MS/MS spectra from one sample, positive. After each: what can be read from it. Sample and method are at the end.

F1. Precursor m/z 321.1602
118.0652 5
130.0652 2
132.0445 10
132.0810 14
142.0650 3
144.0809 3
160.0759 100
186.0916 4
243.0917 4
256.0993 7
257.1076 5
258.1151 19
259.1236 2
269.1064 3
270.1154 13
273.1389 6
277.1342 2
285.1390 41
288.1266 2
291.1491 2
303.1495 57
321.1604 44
Tentatively OCCc1c(-c2[nH]c3ccccc3c2CCO)[nH]c2ccccc12 (C20H20N2O2, [M+H]+). Class: Indoles and derivatives. RT 5.7 min.
Peak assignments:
- 118.0652: C8H8N+
- 132.0445: C8H6NO+ loss of C12H15NO
- 132.0810: C9H10N+ loss of C11H11NO2
- 160.0759: C10H10NO+ loss of C10H11NO
- 186.0916: C12H12NO+ loss of C8H9NO
- 243.0917: C17H11N2+ loss of C3H10O2
- 257.1076: C18H13N2+ loss of C2H8O2
- 258.1151: C18H14N2+•
- 270.1154: C19H14N2+•
- 273.1389: C19H17N2+ loss of CH4O2
- 285.1390: C20H17N2+ loss of 2 H2O
- 303.1495: C20H19N2O+ loss of H2O
- 321.1604: precursor
Candidates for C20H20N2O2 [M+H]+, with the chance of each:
- 53% OCCc1c(-c2[nH]c3ccccc3c2CCO)[nH]c2ccccc12
- 3% CC(O)(c1[nH]c2ccccc2c1CCO)c1c[nH]c2ccccc12 (in silico)
- 44% none of these

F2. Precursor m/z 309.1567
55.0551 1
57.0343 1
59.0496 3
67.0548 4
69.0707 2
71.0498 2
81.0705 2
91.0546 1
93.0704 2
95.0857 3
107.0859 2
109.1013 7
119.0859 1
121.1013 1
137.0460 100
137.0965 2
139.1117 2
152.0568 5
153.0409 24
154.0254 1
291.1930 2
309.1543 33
Low-mass fragments fit 137.0460 C5H5N4O+, 109.1013 C8H13+. Candidate ion formulas, none certain: C14H21N4O4+ (score 0.08, explains 83%). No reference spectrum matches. RT 5.7 min.

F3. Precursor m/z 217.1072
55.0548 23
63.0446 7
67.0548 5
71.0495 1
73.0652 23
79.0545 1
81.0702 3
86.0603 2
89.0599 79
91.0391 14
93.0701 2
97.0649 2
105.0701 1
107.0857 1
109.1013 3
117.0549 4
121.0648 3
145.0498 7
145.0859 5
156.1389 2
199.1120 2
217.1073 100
Tentative composition C10H17O5+. This spectrum alone may not be enough to confirm it. RT 5.8 min.
Peak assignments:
- 55.0548: C4H7+ loss of C6H10O5
- 63.0446: C2H7O2+ loss of C8H10O3
- 67.0548: C5H7+ loss of C5H10O5
- 73.0652: C4H9O+ loss of C6H8O4
- 81.0702: C6H9+ loss of C4H8O5
- 89.0599: C4H9O2+ loss of C6H8O3
- 91.0391: C3H7O3+ loss of C7H10O2
- 117.0549: C5H9O3+ loss of C5H8O2
- 145.0498: C6H9O4+ loss of C4H8O
- 145.0859: C7H13O3+ loss of C3H4O2
- 217.1073: precursor

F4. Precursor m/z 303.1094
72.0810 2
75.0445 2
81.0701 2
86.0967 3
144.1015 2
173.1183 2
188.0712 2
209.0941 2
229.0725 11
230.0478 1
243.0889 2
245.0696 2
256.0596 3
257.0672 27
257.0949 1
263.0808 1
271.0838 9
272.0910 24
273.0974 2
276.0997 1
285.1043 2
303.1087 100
Losses from the precursor: CH4O to 271.0838, C2H6O to 257.0672. Candidate ion formulas, none certain: C14H15N4O4+ (score 0.53, explains 80%). If right, neutral C14H14N4O4, [M+H]+. Assuming C14H15N4O4+: fragment formulas: 273.0974 C13H13N4O3+, 271.0838 C13H11N4O3+, 257.0672 C12H9N4O3+, 229.0725 C11H9N4O2+, 188.0712 C11H10NO2+, 81.0701 C6H9+, 75.0445 C3H7O2+, 72.0810 C4H10N+. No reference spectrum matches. RT 5.8 min.

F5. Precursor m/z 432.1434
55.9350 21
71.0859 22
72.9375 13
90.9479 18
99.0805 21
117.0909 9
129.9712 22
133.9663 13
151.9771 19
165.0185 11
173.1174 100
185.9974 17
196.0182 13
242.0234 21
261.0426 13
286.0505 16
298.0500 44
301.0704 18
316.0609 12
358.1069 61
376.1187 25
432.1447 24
Probably not a sample metabolite as such: iron adduct ion, FeC18H32O8+. RT 5.8 min.

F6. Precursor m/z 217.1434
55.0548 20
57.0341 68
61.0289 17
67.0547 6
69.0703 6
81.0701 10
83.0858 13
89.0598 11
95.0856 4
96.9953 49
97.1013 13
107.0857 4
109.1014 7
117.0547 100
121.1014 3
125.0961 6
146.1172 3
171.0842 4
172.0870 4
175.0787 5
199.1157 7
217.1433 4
Ion C11H21O4+, likely [M+H]+ of C11H20O4; structure open. RT 5.9 min.
Peak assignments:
- 55.0548: C4H7+ loss of C7H14O4
- 57.0341: C3H5O+ loss of C8H16O3
- 61.0289: C2H5O2+ loss of C9H16O2
- 67.0547: C5H7+ loss of C6H14O4
- 69.0703: C5H9+ loss of C6H12O4
- 81.0701: C6H9+ loss of C5H12O4
- 83.0858: C6H11+ loss of C5H10O4
- 89.0598: C4H9O2+ loss of C7H12O2
- 95.0856: C7H11+ loss of C4H10O4
- 97.1013: C7H13+ loss of C4H8O4
- 109.1014: C8H13+ loss of C3H8O4
- 117.0547: C5H9O3+ loss of C6H12O
- 125.0961: C8H13O+ loss of C3H8O3
- 217.1433: precursor

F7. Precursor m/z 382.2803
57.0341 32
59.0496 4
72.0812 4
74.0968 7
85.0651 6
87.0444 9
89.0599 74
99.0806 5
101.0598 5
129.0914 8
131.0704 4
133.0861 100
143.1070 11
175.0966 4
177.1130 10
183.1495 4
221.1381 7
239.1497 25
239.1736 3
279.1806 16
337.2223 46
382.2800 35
Ion C18H40NO7+, likely [M+NH4]+ of C18H36O7; structure open. RT 5.9 min.
Peak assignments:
- 57.0341: C3H5O+
- 85.0651: C5H9O+
- 87.0444: C4H7O2+
- 89.0599: C4H9O2+
- 99.0806: C6H11O+
- 101.0598: C5H9O2+
- 129.0914: C7H13O2+
- 131.0704: C6H11O3+
- 133.0861: C6H13O3+
- 143.1070: C8H15O2+
- 177.1130: C8H17O4+
- 221.1381: C10H21O5+ loss of C8H19NO2
- 239.1497: C10H23O6+ loss of C8H17NO
- 279.1806: C13H27O6+ loss of C5H13NO
- 337.2223: C16H33O7+ loss of C2H7N
- 382.2800: precursor

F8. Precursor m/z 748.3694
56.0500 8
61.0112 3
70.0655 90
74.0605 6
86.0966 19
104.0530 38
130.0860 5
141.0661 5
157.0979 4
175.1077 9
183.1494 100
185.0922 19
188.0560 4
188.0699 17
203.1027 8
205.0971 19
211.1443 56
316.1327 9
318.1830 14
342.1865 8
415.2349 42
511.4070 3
Tentatively CSCCC(NC(=O)C(NC(=O)C(N)C(C)O)C(C)O)C(=O)N1CCCC1C(=O)NC(CC(C)C)C(=O)NC(Cc1c[nH]c2ccccc12)C(=O)O or a related isomer (C35H53N7O9S, [M+H]+). Class: Carboxylic acids and derivatives. RT 5.9 min.
Peak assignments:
- 56.0500: C3H6N+
- 70.0655: C4H8N+
- 74.0605: C3H8NO+
- 86.0966: C5H12N+
- 104.0530: C4H10NS+
- 130.0860: C6H12NO2+
- 141.0661: C6H9N2O2+
- 157.0979: C7H13N2O2+
- 175.1077: C7H15N2O3+
- 183.1494: C10H19N2O+
- 185.0922: C8H13N2O3+
- 203.1027: C8H15N2O4+
- 205.0971: C11H13N2O2+
- 211.1443: C11H19N2O2+
Candidates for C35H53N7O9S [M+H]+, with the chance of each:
- 33% CSCCC(NC(=O)C(NC(=O)C(N)C(C)O)C(C)O)C(=O)N1CCCC1C(=O)NC(CC(C)C)C(=O)NC(Cc1c[nH]c2ccccc12)C(=O)O
- 67% none of these

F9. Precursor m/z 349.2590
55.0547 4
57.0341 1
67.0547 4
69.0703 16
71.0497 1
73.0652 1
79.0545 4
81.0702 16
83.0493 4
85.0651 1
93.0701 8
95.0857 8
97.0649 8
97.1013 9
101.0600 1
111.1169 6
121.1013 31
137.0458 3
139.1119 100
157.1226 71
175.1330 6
Candidate ion formulas, none certain: C18H37O6+ (score 0.88, explains 97%). If right, neutral C18H36O6, [M+H]+. Assuming C18H37O6+: main product ions: 175.1330 C9H19O3+, 157.1226 C9H17O2+, 139.1119 C9H15O+, 121.1013 C9H13+, 111.1169 C8H15+, 97.1013 C7H13+, 97.0649 C6H9O+, 95.0857 C7H11+, 93.0701 C7H9+, 81.0702 C6H9+, 69.0703 C5H9+. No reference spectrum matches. RT 5.9 min.

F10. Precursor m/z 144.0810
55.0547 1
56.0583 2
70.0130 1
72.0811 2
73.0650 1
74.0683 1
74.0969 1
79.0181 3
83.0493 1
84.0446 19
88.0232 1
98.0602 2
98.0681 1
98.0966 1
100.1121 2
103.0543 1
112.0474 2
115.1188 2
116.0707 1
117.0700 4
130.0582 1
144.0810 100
Tentative composition C10H10N+. Possibly formed in the source. RT 5.9 min.

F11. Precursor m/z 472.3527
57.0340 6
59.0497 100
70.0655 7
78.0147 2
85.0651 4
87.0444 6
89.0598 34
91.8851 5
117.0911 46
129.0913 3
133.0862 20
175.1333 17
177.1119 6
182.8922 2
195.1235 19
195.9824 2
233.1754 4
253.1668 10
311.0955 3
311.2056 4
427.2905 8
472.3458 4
Low-mass fragments fit 133.0862 C6H13O3+, 117.0911 C6H13O2+, 89.0598 C4H9O2+, 87.0444 C4H7O2+, 70.0655 C4H8N+, 59.0497 C3H7O+, 57.0340 C3H5O+. Commonly read as 133.0862 (polyethylene glycol unit), 89.0598 (polyethylene glycol unit), though other structures fit. No formula scored well. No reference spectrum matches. RT 6.0 min.

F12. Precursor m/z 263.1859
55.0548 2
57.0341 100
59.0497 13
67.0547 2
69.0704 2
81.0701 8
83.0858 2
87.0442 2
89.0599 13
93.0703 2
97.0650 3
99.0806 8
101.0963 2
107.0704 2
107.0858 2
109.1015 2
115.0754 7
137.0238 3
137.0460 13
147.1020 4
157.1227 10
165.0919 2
Ion C13H27O5+, likely [M+H]+ of C13H26O5; structure open. RT 6.0 min.
Peak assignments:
- 57.0341: C3H5O+
- 59.0497: C3H7O+
- 81.0701: C6H9+ loss of C7H18O5
- 89.0599: C4H9O2+ loss of C9H18O3
- 99.0806: C6H11O+ loss of C7H16O4
- 115.0754: C6H11O2+ loss of C7H16O3
- 157.1227: C9H17O2+ loss of C4H10O3

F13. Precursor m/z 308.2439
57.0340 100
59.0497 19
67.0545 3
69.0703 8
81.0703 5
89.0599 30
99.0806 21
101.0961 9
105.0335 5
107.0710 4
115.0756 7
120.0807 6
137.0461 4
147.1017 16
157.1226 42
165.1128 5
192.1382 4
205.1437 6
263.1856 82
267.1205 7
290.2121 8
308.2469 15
Losses from the precursor: C2H7N to 263.1856. Candidate ion formulas, none certain: C15H34NO5+ (score 0.72, explains 90%). Assuming C15H34NO5+: fragment formulas: 263.1856 C13H27O5+, 205.1437 C10H21O4+, 192.1382 C12H18NO+, 165.1128 C7H17O4+, 157.1226 C9H17O2+, 147.1017 C7H15O3+, 115.0756 C6H11O2+, 105.0335 C7H5O+, 101.0961 C6H13O+, 99.0806 C6H11O+, 89.0599 C4H9O2+, 81.0703 C6H9+, 69.0703 C5H9+, 59.0497 C3H7O+, 57.0340 C3H5O+. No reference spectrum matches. RT 6.0 min.

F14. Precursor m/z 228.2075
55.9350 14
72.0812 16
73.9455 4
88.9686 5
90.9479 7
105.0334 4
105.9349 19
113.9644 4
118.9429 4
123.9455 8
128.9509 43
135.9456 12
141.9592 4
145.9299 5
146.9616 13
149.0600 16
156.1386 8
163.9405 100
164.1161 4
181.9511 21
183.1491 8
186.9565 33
Tentative composition C12H26N3O+. This spectrum alone may not be enough to confirm it. Much of the strong signal is not assigned to this ion. RT 6.0 min.

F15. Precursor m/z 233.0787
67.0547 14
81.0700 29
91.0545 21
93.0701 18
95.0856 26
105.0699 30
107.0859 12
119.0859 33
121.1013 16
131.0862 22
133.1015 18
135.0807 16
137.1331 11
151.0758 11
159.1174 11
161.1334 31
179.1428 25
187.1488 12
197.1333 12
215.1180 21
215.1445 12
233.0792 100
Tentative composition C11H14NaO4+. RT 6.1 min.
Peak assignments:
- 67.0547: C5H7+ loss of C6H7NaO4
- 81.0700: C6H9+ loss of C5H5NaO4
- 91.0545: C7H7+ loss of C4H7NaO4
- 93.0701: C7H9+ loss of C4H5NaO4
- 95.0856: C7H11+ loss of C4H3NaO4
- 105.0699: C8H9+ loss of C3H5NaO4
- 107.0859: C8H11+ loss of C3H3NaO4
- 119.0859: C9H11+ loss of C2H3NaO4
- 121.1013: C9H13+ loss of C2HNaO4
- 131.0862: C10H11+ loss of CH3NaO4
- 135.0807: C9H11O+ loss of C2H3NaO3
- 151.0758: C9H11O2+ loss of C2H3NaO2
- 233.0792: precursor

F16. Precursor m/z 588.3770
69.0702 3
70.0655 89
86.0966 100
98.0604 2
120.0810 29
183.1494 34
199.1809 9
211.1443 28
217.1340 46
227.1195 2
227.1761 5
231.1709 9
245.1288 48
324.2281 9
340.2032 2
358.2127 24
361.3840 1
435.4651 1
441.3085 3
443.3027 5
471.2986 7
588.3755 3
Tentatively CCC(C)C(NC(=O)C1CCCN1C(=O)C(N)Cc1ccccc1)C(=O)NC(CC(C)C)C(=O)NC(C(=O)O)C(C)C or a related isomer (C31H49N5O6, [M+H]+). Class: Polypeptides. RT 6.1 min.
Peak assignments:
- 70.0655: C4H8N+
- 86.0966: C5H12N+
- 120.0810: C8H10N+
- 183.1494: C10H19N2O+
- 199.1809: C11H23N2O+
- 211.1443: C11H19N2O2+
- 217.1340: C13H17N2O+
- 227.1761: C12H23N2O2+
- 231.1709: C11H23N2O3+
- 245.1288: C14H17N2O2+
- 324.2281: C17H30N3O3+
- 358.2127: C20H28N3O3+
- 443.3027: C25H39N4O3+ loss of C6H11NO3
- 588.3755: precursor
Candidates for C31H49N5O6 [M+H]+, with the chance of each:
- 30% CCC(C)C(NC(=O)C(NC(=O)C1CCCN1C(=O)C(N)Cc1ccccc1)C(C)CC)C(=O)NC(C(=O)O)C(C)C
- 8% CCC(C)C(NC(=O)C1CCCN1C(=O)C(N)Cc1ccccc1)C(=O)NC(CC(C)C)C(=O)NC(C(=O)O)C(C)C
- 62% none of these

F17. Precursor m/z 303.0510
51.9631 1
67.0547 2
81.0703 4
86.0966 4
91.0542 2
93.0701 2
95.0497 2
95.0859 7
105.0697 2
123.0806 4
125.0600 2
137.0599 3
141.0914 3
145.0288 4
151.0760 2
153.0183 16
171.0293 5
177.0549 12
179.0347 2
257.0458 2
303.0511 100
Losses from the precursor: CH2O2 to 257.0458. Low-mass fragments fit 171.0293 C7H7O5+, 105.0697 C8H9+, 95.0859 C7H11+, 95.0497 C6H7O+, 93.0701 C7H9+, 91.0542 C7H7+, 86.0966 C5H12N+, 81.0703 C6H9+, 67.0547 C5H7+. Commonly read as 86.0966 (leucine or isoleucine immonium), though other structures fit. No formula scored well. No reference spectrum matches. RT 6.1 min.

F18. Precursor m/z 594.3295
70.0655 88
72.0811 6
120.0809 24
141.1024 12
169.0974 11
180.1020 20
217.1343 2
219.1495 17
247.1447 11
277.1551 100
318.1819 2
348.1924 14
Low-mass fragments fit 169.0974 C8H13N2O2+, 141.1024 C7H13N2O+, 120.0809 C8H10N+, 72.0811 C4H10N+, 70.0655 C4H8N+. Commonly read as 120.0809 (phenylalanine immonium), 70.0655 (proline immonium), though other structures fit. Candidate ion formulas, none certain: C32H44N5O6+ (score 0.14, explains 100%). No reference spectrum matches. RT 6.1 min.

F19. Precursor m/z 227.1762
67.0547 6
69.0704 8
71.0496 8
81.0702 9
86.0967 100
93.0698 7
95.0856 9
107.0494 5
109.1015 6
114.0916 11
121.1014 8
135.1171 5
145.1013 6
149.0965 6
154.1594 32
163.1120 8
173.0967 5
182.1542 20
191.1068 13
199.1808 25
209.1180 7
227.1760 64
Tentative composition C12H23N2O2+. Class: Carboxylic acids and derivatives. RT 6.1 min.
Peak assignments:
- 67.0547: C5H7+ loss of C7H16N2O2
- 69.0704: C5H9+ loss of C7H14N2O2
- 71.0496: C4H7O+ loss of C8H16N2O
- 81.0702: C6H9+ loss of C6H14N2O2
- 86.0967: C5H12N+ loss of C7H11NO2
- 93.0698: C7H9+ loss of C5H14N2O2
- 95.0856: C7H11+ loss of C5H12N2O2
- 107.0494: C7H7O+ loss of C5H16N2O
- 109.1015: C8H13+ loss of C4H10N2O2
- 114.0916: C6H12NO+ loss of C6H11NO
- 121.1014: C9H13+ loss of C3H10N2O2
- 135.1171: C10H15+ loss of C2H8N2O2
- 145.1013: C11H13+ loss of CH10N2O2
- 149.0965: C10H13O+ loss of C2H10N2O
- 154.1594: C10H20N+ loss of C2H3NO2
- 163.1120: C11H15O+ loss of CH8N2O
- 182.1542: C11H20NO+ loss of CH3NO
- 199.1808: C11H23N2O+ loss of CO
- 227.1760: precursor
Candidates, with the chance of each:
- 15% Cyclo(L-leucyl-leucyl), CC(C)CC1NC(=O)C(CC(C)C)NC1=O as [M+H]+
- 12% Cyclo-(Leu-Ile), CCC(C)C1N=C(O)C(CC(C)C)N=C1O as [M+H]+
- 10% Leucylleucine, CC(C)CC(N)C(=O)NC(CC(C)C)C(=O)O as [M+H-H2O]+
- 63% none of these

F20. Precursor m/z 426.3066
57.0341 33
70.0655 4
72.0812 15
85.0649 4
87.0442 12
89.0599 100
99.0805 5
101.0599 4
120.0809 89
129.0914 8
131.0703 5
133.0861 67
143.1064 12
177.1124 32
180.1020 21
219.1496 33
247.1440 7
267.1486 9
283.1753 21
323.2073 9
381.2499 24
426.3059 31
Tentative composition C20H44NO8+. RT 6.2 min.
Peak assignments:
- 57.0341: C3H5O+
- 85.0649: C5H9O+
- 87.0442: C4H7O2+
- 89.0599: C4H9O2+
- 99.0805: C6H11O+
- 129.0914: C7H13O2+
- 131.0703: C6H11O3+
- 133.0861: C6H13O3+
- 143.1064: C8H15O2+
- 177.1124: C8H17O4+
- 180.1020: C10H14NO2+
- 283.1753: C12H27O7+ loss of C8H17NO
- 323.2073: C15H31O7+ loss of C5H13NO
- 381.2499: C18H37O8+ loss of C2H7N
- 426.3059: precursor

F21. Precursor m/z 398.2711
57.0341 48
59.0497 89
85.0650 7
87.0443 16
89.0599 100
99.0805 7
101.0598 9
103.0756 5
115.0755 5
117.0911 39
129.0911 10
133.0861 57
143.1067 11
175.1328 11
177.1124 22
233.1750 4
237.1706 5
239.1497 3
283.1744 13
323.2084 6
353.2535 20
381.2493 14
Low-mass fragments fit 143.1067 C8H15O2+, 133.0861 C6H13O3+, 129.0911 C7H13O2+, 117.0911 C6H13O2+, 115.0755 C6H11O2+, 103.0756 C5H11O2+, 101.0598 C5H9O2+, 99.0805 C6H11O+, 89.0599 C4H9O2+, 87.0443 C4H7O2+, 85.0650 C5H9O+, 59.0497 C3H7O+, 57.0341 C3H5O+. Commonly read as 133.0861 (polyethylene glycol unit), 89.0599 (polyethylene glycol unit), though other structures fit. No formula scored well. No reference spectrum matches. RT 6.2 min.

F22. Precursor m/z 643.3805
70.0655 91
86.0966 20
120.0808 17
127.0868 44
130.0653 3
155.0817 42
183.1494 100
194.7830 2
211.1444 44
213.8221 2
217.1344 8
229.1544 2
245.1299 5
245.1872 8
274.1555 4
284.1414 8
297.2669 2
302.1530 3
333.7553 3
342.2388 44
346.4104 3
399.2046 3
Tentatively CCC(C)C(NC(=O)C1CCCN1C(=O)C(Cc1ccccc1)NC(=O)C1CCCN1C(=O)CN)C(=O)NC(CC(C)C)C(=O)O or a related isomer (C33H50N6O7, [M+H]+). Class: Polypeptides. RT 6.2 min.
Peak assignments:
- 70.0655: C4H8N+
- 86.0966: C5H12N+
- 120.0808: C8H10N+
- 127.0868: C6H11N2O+
- 155.0817: C7H11N2O2+
- 183.1494: C10H19N2O+
- 211.1444: C11H19N2O2+
- 217.1344: C13H17N2O+
- 245.1872: C12H25N2O3+
- 274.1555: C15H20N3O2+
- 342.2388: C17H32N3O4+
Candidates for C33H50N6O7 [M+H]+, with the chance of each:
- 20% CCC(C)C(NC(=O)C(NC(=O)C1CCCN1C(=O)C(Cc1ccccc1)NC(=O)C1CCCN1C(=O)CN)C(C)CC)C(=O)O
- 8% CCC(C)C(NC(=O)C1CCCN1C(=O)C(Cc1ccccc1)NC(=O)C1CCCN1C(=O)CN)C(=O)NC(CC(C)C)C(=O)O
- 72% none of these

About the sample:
Instrument: Q Exactive
Study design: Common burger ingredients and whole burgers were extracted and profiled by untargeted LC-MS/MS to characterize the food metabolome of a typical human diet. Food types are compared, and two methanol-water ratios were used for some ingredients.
Sample: extract: methanol-water 1:1; material: Burger; method: reverse phase C18, positive ESI, Q Exactive
Project: Burger ingredients common human diet
